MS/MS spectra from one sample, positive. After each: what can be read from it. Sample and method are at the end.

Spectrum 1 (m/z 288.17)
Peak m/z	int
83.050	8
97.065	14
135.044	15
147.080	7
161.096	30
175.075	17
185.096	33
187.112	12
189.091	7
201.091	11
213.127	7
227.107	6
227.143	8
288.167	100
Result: Fragments with one fitting formula: 161.096 C11H13O+, 147.080 C10H11O+, 97.065 C6H9O+, 83.050 C5H7O+. It comes off at 3.6 min.

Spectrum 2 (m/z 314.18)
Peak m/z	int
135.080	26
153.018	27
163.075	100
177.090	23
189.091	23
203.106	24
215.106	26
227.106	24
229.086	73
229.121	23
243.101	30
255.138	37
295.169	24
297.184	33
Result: Fragments with one fitting formula: 135.080 C9H11O+. It comes off at 3.6 min.

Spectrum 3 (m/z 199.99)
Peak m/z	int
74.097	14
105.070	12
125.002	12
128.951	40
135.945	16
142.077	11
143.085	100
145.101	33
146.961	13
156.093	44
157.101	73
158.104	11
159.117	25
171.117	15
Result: Reads as iron adduct ion (FeC4H13O3Cl+). This scan alone may not settle the call. It comes off at 3.5 min.

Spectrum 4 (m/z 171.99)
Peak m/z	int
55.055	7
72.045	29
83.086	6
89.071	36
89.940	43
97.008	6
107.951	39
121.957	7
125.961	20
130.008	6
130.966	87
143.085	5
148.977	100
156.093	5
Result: Reads as inorganic or metal-containing ion. It comes off at 3.6 min.

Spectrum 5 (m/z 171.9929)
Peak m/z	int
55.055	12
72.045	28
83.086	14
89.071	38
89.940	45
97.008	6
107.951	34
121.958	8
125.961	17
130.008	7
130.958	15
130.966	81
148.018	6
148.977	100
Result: Reads as inorganic or metal-containing ion. It comes off at 3.6 min.

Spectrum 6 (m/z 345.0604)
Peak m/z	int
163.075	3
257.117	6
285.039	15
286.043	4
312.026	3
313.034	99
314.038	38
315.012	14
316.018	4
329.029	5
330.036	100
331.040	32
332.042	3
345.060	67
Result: No annotation. It comes off at 3.6 min.

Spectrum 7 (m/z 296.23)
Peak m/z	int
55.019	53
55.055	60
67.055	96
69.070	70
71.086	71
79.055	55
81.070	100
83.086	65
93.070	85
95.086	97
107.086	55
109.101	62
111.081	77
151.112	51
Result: Ion C18H31O3+, likely [M+H]+ of C18H30O3; structure open. The selected precursor is its M+1 isotope peak. It comes off at 3.6 min.

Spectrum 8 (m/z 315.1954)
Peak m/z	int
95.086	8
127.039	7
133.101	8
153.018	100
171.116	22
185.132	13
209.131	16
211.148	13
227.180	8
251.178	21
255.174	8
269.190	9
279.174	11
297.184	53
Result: Fragments with one fitting formula: 127.039 C6H7O3+, 95.086 C7H11+. It comes off at 3.5 min.

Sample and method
Species: Euphorbiaceae
Acquired on: Q-Exactive Plus
Preparation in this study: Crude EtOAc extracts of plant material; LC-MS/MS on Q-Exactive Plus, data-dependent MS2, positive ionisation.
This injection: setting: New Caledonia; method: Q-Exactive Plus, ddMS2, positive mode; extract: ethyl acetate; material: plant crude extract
Dataset: New Caledonian Euphorbiaceae part2
Repository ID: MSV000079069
